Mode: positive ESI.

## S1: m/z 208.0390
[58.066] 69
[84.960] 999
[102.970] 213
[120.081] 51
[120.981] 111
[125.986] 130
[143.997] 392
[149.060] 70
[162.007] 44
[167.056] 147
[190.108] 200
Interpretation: Reads as calcium adduct ion (CaC7H10N3O2+). RT = 5.1 min

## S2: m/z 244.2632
[57.070] 173 C4H9+
[61.040] 45
[62.060] 253 C2H8NO+
[71.086] 132 C5H11+
[83.022] 100
[85.101] 32 C6H13+
[121.101] 34
[162.006] 30
[163.002] 93
[167.107] 30
[180.976] 32
[191.106] 29
[226.108] 29
[244.263] 999 C15H34NO+ precursor
Interpretation: C15H34NO+; most likely C15H33NO as [M+H]+. No structure assigned. RT = 5.2 min.
Chance of each structure for C15H33NO [M+H]+: 2-(tridecan-2-ylamino)ethanol, CCCCCCCCCCCC(C)NCCO: 0.34 | 2-tridecoxyethanamine, CCCCCCCCCCCCCOCCN: 0.06 | other: 0.60

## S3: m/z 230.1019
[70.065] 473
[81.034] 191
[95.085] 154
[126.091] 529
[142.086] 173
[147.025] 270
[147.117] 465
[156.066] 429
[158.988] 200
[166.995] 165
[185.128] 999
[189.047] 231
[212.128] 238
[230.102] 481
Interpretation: Tentative composition C10H16NO5+. This spectrum alone may not be enough to confirm it. RT = 5.2 min

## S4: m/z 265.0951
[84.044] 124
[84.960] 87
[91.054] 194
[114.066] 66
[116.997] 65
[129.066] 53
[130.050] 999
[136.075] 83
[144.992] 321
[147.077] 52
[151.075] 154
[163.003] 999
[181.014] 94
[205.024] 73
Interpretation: Fragments with one fitting formula: 130.050 C5H8NO3+, 129.066 C5H9N2O2+, 91.054 C7H7+, 84.044 C4H6NO+. Possible markers: 91.054 (benzyl or tropylium). RT = 5.2 min

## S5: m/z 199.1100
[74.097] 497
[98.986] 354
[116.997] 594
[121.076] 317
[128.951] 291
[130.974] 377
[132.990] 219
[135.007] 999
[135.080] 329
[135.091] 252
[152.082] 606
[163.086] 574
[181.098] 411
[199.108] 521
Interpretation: Fragments with one fitting formula: 74.097 C4H12N+. RT = 5.3 min

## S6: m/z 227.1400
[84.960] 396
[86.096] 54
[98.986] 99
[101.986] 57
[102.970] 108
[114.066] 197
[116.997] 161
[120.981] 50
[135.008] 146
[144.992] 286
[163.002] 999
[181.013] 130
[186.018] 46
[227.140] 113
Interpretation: Fragments with one fitting formula: 86.096 C5H12N+. RT = 5.3 min

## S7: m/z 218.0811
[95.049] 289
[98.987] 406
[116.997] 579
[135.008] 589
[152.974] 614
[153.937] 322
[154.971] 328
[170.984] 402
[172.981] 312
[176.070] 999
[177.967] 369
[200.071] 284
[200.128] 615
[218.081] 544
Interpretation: Tentative composition C12H12NO3+. This spectrum alone may not be enough to confirm it. Much of the strong signal is not assigned to this ion. RT = 5.4 min

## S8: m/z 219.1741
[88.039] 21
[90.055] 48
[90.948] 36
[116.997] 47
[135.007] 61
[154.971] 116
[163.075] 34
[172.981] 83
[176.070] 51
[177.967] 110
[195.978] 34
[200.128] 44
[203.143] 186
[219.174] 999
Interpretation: Tentative composition C15H23O+. RT = 5.4 min

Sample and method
Source: Homo sapiens
Mass spectrometer: Q Exactive
Preparation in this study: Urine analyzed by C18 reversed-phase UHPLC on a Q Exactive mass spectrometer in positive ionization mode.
Method: C18 RP-UHPLC positive mode, Q Exactive
Clinical group: type 1 diabetes
Material: urine
Project: SEED Grants - - Urine
